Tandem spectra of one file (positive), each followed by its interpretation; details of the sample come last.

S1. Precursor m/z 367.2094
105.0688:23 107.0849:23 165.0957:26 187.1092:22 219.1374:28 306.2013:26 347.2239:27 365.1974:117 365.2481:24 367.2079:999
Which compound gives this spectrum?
Tentative composition C18H32NaO6+. This scan alone may not settle the call. Retention time: 4.2 min.

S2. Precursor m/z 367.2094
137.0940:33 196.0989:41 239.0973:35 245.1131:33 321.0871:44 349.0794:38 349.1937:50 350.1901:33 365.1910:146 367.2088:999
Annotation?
Tentative composition C18H32NaO6+. This scan alone may not settle the call. Retention time: 4.2 min.

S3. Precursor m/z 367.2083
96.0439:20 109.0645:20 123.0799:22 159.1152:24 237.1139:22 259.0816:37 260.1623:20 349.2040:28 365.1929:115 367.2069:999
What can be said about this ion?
Tentative composition C18H32NaO6+. This scan alone may not settle the call. Retention time: 4.0 min.

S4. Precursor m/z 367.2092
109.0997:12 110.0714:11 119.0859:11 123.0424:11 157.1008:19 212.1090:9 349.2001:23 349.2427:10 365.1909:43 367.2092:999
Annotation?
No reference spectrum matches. Formula: undetermined. Fragments with one fitting formula: 157.1008 C12H13+, 119.0859 C9H11+. Retention time: 4.0 min.

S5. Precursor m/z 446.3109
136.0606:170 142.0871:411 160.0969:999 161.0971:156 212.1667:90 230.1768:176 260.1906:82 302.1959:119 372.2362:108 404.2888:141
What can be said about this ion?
Tentative composition C23H44NO7+. Another ion of the same compound would help confirm this. Confidence 0.60. Retention time: 4.2 min.
Peaks: 372.2362 = C19H34NO6+ loss of C4H10O; 302.1959 = C15H28NO5+ loss of C8H16O2; 160.0969 = C7H14NO3+; 136.0606 = C4H10NO4+

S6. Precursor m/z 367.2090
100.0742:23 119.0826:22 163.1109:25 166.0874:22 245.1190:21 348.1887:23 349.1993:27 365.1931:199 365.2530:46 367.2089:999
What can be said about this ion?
Tentative composition C18H32NaO6+. This scan alone may not settle the call. Retention time: 4.1 min.

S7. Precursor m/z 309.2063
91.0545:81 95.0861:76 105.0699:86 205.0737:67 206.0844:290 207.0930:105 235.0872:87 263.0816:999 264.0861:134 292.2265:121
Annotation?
Tentative composition C18H29O4+. This scan alone may not settle the call. Much of the strong signal is not assigned to this ion. Retention time: 4.1 min.

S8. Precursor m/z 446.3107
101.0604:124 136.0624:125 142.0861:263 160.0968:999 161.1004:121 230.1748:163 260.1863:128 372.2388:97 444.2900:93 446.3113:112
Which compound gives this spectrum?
Tentative composition C23H44NO7+. Confidence 0.54. Retention time: 4.2 min.
Peaks: 446.3113 = precursor; 372.2388 = C19H34NO6+ loss of C4H10O; 260.1863 = C13H26NO4+ loss of C10H18O3; 230.1748 = C12H24NO3+; 160.0968 = C7H14NO3+; 142.0861 = C7H12NO2+; 101.0604 = C5H9O2+
Chance of each structure for C23H43NO7 [M+H]+: CCC1CCC(C)C(OC2C(C)CC(C)C(OC3OCC(C)(O)C(NC)C3O)C2O)O1 (33%); not listed (67%)

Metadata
Source: Ceratotherium simum simum
Instrument: maXis
Study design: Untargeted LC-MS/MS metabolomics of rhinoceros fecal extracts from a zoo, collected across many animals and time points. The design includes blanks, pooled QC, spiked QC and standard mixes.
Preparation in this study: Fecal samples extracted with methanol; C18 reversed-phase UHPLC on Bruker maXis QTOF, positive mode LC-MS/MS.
Method: C18 UHPLC, Bruker maXis QTOF, positive mode
Extract: methanol
Material: feces
Dataset: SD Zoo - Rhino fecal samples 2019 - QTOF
